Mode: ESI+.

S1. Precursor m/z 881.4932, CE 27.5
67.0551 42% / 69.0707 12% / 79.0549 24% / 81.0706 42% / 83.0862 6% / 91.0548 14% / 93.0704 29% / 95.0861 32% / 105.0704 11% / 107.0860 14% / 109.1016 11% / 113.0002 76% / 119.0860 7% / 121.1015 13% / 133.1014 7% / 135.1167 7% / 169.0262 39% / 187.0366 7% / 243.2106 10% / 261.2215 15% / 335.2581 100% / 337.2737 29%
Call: Low-mass fragments fit 135.1167 C10H15+, 133.1014 C10H13+, 121.1015 C9H13+, 119.0860 C9H11+, 109.1016 C8H13+, 107.0860 C8H11+, 105.0704 C8H9+, 95.0861 C7H11+, 93.0704 C7H9+, 91.0548 C7H7+, 83.0862 C6H11+, 81.0706 C6H9+, 79.0549 C6H7+. No confident formula. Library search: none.

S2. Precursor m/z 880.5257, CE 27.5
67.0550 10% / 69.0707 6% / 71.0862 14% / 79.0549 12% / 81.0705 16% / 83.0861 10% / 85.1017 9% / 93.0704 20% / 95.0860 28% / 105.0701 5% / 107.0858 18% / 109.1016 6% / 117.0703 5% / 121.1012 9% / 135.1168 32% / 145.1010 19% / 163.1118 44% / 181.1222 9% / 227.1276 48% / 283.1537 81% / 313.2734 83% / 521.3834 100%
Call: Likely formula C43H74O17 ([M+NH4]+, ion C43H78NO17+).
Fragment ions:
- 67.0550: C5H7+
- 69.0707: C5H9+
- 71.0862: C5H11+
- 79.0549: C6H7+
- 81.0705: C6H9+
- 83.0861: C6H11+
- 85.1017: C6H13+
- 93.0704: C7H9+
- 95.0860: C7H11+
- 105.0701: C8H9+
- 107.0858: C8H11+
- 109.1016: C8H13+
- 117.0703: C9H9+
- 121.1012: C9H13+
- 135.1168: C10H15+
- 145.1010: C11H13+
- 163.1118: C11H15O+
- 181.1222: C11H17O2+
- 227.1276: C12H19O4+
- 521.3834: C31H53O6+

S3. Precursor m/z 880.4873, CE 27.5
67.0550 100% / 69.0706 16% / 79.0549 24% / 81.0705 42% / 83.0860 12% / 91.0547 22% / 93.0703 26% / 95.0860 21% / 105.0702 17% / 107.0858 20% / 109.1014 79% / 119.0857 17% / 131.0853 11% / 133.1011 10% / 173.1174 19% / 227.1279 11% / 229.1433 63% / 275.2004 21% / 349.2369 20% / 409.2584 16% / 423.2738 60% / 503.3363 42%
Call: Low-mass fragments fit 173.1174 C9H17O3+, 133.1011 C10H13+, 119.0857 C9H11+, 109.1014 C8H13+, 107.0858 C8H11+, 105.0702 C8H9+, 95.0860 C7H11+, 93.0703 C7H9+, 91.0547 C7H7+, 83.0860 C6H11+, 81.0705 C6H9+, 79.0549 C6H7+. Commonly read as 91.0547 (benzyl or tropylium), though other structures fit. No confident formula. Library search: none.

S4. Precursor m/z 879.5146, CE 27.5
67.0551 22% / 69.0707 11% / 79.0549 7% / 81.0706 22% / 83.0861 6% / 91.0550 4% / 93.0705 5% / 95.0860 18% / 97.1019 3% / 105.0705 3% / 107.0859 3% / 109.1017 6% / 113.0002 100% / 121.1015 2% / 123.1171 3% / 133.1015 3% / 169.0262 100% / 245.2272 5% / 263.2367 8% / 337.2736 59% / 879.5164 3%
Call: Low-mass fragments fit 109.1017 C8H13+, 95.0860 C7H11+, 93.0705 C7H9+, 83.0861 C6H11+, 81.0706 C6H9+, 79.0549 C6H7+. No confident formula. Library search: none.

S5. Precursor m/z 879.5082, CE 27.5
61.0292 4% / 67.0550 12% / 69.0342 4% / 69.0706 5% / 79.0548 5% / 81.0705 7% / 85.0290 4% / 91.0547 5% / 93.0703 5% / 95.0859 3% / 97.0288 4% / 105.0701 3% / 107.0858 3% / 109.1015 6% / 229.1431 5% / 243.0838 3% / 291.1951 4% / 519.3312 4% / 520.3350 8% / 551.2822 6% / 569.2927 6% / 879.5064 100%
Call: Likely formula C45H76O15 ([M+Na]+, ion C45H76NaO15+).
Fragment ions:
- 61.0292: C2H5O2+
- 67.0550: C5H7+
- 69.0342: C4H5O+
- 69.0706: C5H9+
- 79.0548: C6H7+
- 81.0705: C6H9+
- 85.0290: C4H5O2+
- 91.0547: C7H7+
- 93.0703: C7H9+
- 95.0859: C7H11+
- 97.0288: C5H5O2+
- 105.0701: C8H9+
- 107.0858: C8H11+
- 109.1015: C8H13+
- 229.1431: C12H21O4+
- 243.0838: C9H16NaO6+
- 519.3312: C28H48NaO7+
- 879.5064: C45H76NaO15+ precursor

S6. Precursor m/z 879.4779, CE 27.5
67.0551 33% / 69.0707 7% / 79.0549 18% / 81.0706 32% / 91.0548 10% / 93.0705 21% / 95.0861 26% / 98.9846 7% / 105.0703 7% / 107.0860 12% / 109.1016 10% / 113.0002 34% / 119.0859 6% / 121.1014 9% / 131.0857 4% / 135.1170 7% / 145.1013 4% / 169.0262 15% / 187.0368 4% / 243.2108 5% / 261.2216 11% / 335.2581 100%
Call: Low-mass fragments fit 135.1170 C10H15+, 121.1014 C9H13+, 119.0859 C9H11+, 109.1016 C8H13+, 107.0860 C8H11+, 105.0703 C8H9+, 95.0861 C7H11+, 93.0705 C7H9+, 91.0548 C7H7+, 81.0706 C6H9+, 79.0549 C6H7+. No confident formula. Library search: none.

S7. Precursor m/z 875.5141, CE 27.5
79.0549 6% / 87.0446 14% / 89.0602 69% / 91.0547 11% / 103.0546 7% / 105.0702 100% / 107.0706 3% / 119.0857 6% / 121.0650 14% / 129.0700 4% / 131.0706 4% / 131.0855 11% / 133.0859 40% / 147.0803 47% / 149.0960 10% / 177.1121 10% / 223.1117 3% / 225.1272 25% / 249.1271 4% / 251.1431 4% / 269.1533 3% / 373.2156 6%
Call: Best ion formula, uncertain: C48H75O14+.
Fragment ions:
- 79.0549: C6H7+
- 87.0446: C4H7O2+
- 91.0547: C7H7+
- 103.0546: C8H7+
- 105.0702: C8H9+
- 119.0857: C9H11+
- 121.0650: C8H9O+
- 129.0700: C10H9+
- 131.0855: C10H11+
- 147.0803: C10H11O+
- 149.0960: C10H13O+
- 225.1272: C16H17O+
- 251.1431: C18H19O+

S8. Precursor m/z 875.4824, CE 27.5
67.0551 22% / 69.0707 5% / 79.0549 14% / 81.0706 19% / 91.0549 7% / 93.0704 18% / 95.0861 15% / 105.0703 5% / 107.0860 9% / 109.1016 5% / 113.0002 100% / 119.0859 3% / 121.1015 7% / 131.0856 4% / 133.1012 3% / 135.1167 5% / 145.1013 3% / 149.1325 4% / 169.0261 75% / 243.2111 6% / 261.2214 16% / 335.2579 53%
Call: Low-mass fragments fit 135.1167 C10H15+, 121.1015 C9H13+, 109.1016 C8H13+, 107.0860 C8H11+, 105.0703 C8H9+, 95.0861 C7H11+, 93.0704 C7H9+, 91.0549 C7H7+, 81.0706 C6H9+, 79.0549 C6H7+. No confident formula. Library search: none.

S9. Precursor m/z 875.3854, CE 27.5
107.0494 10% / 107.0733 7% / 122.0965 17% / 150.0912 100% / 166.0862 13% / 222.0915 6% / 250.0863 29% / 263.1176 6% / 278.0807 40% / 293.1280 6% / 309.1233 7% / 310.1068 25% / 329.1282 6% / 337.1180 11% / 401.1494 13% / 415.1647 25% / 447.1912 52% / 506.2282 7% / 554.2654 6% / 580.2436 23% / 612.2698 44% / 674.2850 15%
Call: Low-mass fragments fit 150.0912 C9H12NO+, 122.0965 C8H12N+, 107.0494 C7H7O+. No confident formula. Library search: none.

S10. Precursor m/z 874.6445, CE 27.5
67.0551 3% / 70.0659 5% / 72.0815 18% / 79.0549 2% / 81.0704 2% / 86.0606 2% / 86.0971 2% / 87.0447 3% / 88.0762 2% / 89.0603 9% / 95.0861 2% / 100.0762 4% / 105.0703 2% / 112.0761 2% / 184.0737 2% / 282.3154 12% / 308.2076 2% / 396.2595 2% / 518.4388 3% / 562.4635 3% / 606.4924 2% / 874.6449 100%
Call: Best ion formula, uncertain: C44H92NO15+. This spectrum alone may not be enough to confirm it.
Fragment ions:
- 67.0551: C5H7+
- 79.0549: C6H7+
- 81.0704: C6H9+
- 87.0447: C4H7O2+
- 89.0603: C4H9O2+
- 95.0861: C7H11+
- 105.0703: C8H9+
- 282.3154: C19H40N+
- 308.2076: C14H30NO6+
- 396.2595: C18H38NO8+
- 874.6449: C44H92NO15+ precursor

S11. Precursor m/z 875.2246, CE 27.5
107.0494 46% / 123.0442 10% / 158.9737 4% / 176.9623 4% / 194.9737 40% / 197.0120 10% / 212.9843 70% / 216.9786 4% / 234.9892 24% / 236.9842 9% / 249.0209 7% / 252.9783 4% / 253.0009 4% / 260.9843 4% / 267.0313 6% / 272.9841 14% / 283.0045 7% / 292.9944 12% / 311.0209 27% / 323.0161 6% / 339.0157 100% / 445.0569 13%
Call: Low-mass fragments fit 123.0442 C7H7O2+, 107.0494 C7H7O+. No confident formula. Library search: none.

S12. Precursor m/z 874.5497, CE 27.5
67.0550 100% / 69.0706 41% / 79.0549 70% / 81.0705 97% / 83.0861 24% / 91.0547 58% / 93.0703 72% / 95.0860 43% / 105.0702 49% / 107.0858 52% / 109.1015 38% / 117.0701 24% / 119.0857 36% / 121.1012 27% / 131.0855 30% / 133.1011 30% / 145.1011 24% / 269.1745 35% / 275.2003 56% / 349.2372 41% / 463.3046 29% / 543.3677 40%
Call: Low-mass fragments fit 145.1011 C11H13+, 133.1011 C10H13+, 131.0855 C10H11+, 121.1012 C9H13+, 119.0857 C9H11+, 117.0701 C9H9+, 109.1015 C8H13+, 107.0858 C8H11+, 105.0702 C8H9+, 95.0860 C7H11+, 93.0703 C7H9+, 91.0547 C7H7+, 83.0861 C6H11+, 81.0705 C6H9+, 79.0549 C6H7+. Commonly read as 91.0547 (benzyl or tropylium), though other structures fit. No confident formula. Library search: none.

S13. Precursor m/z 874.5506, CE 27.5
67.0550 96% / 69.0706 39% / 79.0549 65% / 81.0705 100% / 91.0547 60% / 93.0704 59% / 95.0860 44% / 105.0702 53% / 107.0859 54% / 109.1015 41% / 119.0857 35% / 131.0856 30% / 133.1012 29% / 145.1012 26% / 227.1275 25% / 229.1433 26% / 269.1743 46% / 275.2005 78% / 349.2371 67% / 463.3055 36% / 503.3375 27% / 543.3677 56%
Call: Low-mass fragments fit 145.1012 C11H13+, 133.1012 C10H13+, 131.0856 C10H11+, 119.0857 C9H11+, 109.1015 C8H13+, 107.0859 C8H11+, 105.0702 C8H9+, 95.0860 C7H11+, 93.0704 C7H9+, 91.0547 C7H7+, 81.0705 C6H9+, 79.0549 C6H7+. Commonly read as 91.0547 (benzyl or tropylium), though other structures fit. No confident formula. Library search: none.

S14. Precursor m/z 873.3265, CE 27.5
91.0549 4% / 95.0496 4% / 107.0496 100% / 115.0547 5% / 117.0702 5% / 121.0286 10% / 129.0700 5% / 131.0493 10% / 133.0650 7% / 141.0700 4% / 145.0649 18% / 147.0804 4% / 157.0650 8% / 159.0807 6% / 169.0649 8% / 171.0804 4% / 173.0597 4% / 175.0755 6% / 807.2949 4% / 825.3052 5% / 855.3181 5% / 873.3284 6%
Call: Low-mass fragments fit 145.0649 C10H9O+, 129.0700 C10H9+, 117.0702 C9H9+, 107.0496 C7H7O+. No confident formula. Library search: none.

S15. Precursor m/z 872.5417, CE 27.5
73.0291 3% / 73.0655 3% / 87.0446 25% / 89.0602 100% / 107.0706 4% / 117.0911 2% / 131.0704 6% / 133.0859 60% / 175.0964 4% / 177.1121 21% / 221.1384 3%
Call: [M+NH4]+ of C38H78O20, probably OCCOCCOCCOCCOCCOCCOCCOCCOCCOCCOCCOCCOCCOCCOCCOCCOCCOCCOCCO.
Fragment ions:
- 87.0446: C4H7O2+
- 89.0602: C4H9O2+
- 107.0706: C4H11O3+
- 131.0704: C6H11O3+
- 133.0859: C6H13O3+
- 175.0964: C8H15O4+
- 177.1121: C8H17O4+
Ranked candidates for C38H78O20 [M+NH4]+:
- OCCOCCOCCOCCOCCOCCOCCOCCOCCOCCOCCOCCOCCOCCOCCOCCOCCOCCOCCO: 0.73
- other: 0.27

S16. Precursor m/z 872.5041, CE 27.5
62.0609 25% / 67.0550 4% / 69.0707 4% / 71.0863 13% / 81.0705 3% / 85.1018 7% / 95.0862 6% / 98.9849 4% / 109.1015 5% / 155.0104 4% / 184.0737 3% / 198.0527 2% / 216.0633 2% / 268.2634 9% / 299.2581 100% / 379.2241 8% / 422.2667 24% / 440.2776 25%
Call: Low-mass fragments fit 95.0862 C7H11+, 85.1018 C6H13+. No confident formula. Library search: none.

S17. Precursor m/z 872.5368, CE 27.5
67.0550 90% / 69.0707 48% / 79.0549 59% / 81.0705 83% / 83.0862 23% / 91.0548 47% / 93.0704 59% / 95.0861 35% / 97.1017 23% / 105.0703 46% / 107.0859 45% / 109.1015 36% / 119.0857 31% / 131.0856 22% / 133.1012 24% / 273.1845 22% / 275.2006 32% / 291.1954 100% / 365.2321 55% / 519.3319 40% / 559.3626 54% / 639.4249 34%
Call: Low-mass fragments fit 133.1012 C10H13+, 131.0856 C10H11+, 119.0857 C9H11+, 109.1015 C8H13+, 107.0859 C8H11+, 105.0703 C8H9+, 97.1017 C7H13+, 95.0861 C7H11+, 93.0704 C7H9+, 91.0548 C7H7+, 83.0862 C6H11+, 81.0705 C6H9+, 79.0549 C6H7+. Commonly read as 91.0548 (benzyl or tropylium), though other structures fit. No confident formula. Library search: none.

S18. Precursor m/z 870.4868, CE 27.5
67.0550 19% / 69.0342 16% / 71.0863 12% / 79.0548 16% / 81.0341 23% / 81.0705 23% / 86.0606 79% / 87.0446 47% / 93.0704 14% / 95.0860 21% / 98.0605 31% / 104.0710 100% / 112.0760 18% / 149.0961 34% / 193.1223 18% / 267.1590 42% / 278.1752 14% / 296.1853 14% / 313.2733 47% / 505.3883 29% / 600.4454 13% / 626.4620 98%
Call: Low-mass fragments fit 149.0961 C10H13O+, 112.0760 C6H10NO+, 104.0710 C4H10NO2+, 98.0605 C5H8NO+, 95.0860 C7H11+, 93.0704 C7H9+, 87.0446 C4H7O2+, 86.0606 C4H8NO+, 81.0705 C6H9+, 81.0341 C5H5O+, 79.0548 C6H7+, 69.0342 C4H5O+. No confident formula. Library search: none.

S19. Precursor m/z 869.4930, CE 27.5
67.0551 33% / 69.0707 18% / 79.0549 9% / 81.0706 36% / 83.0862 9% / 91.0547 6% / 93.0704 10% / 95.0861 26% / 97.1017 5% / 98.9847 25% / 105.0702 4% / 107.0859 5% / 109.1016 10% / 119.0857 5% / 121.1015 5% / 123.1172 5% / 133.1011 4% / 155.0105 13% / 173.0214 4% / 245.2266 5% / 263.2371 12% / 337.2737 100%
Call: Low-mass fragments fit 109.1016 C8H13+, 95.0861 C7H11+, 93.0704 C7H9+, 91.0547 C7H7+, 83.0862 C6H11+, 81.0706 C6H9+, 79.0549 C6H7+. No confident formula. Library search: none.

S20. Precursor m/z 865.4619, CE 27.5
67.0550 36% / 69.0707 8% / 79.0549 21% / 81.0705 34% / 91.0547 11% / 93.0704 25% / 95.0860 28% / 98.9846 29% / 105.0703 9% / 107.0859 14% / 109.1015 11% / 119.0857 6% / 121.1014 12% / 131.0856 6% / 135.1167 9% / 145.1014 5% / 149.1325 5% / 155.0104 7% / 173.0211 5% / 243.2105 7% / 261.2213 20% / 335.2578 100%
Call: Best ion formula, uncertain: C42H75O14P2+.
Fragment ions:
- 67.0550: C5H7+
- 69.0707: C5H9+
- 79.0549: C6H7+
- 81.0705: C6H9+
- 91.0547: C7H7+
- 93.0704: C7H9+
- 95.0860: C7H11+
- 98.9846: H4O4P+
- 105.0703: C8H9+
- 107.0859: C8H11+
- 109.1015: C8H13+
- 119.0857: C9H11+
- 121.1014: C9H13+
- 131.0856: C10H11+
- 135.1167: C10H15+
- 145.1014: C11H13+
- 149.1325: C11H17+
- 155.0104: C3H8O5P+
- 173.0211: C3H10O6P+
- 243.2105: C18H27+
- 261.2213: C18H29O+

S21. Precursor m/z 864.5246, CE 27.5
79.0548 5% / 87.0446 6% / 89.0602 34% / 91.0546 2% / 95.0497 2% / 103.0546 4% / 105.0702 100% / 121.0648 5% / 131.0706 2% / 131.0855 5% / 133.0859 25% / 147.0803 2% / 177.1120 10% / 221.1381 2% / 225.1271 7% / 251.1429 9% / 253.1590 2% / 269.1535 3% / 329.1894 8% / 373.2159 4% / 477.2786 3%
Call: Low-mass fragments fit 133.0859 C6H13O3+, 131.0855 C10H11+, 105.0702 C8H9+, 89.0602 C4H9O2+, 87.0446 C4H7O2+. Commonly read as 133.0859 (polyethylene glycol unit), 89.0602 (polyethylene glycol unit), though other structures fit. No confident formula. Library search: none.

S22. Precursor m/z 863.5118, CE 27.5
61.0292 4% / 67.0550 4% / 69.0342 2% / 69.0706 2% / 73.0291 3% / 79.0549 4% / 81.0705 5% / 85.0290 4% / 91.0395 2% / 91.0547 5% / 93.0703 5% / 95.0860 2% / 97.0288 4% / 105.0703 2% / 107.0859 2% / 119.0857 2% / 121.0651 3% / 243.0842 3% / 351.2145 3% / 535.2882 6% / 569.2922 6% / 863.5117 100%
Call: Low-mass fragments fit 121.0651 C8H9O+, 119.0857 C9H11+, 107.0859 C8H11+, 105.0703 C8H9+, 97.0288 C5H5O2+, 95.0860 C7H11+, 93.0703 C7H9+, 91.0547 C7H7+, 91.0395 C3H7O3+, 85.0290 C4H5O2+, 81.0705 C6H9+, 79.0549 C6H7+, 73.0291 C3H5O2+. Commonly read as 91.0547 (benzyl or tropylium), though other structures fit. No confident formula. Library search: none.

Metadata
Species named by the depositors: Cucurbita moschata
Mass spectrometer: Q Exactive
Title: Reference metabolome of Cucurbita moschata, several tissues, redundant spectra removed
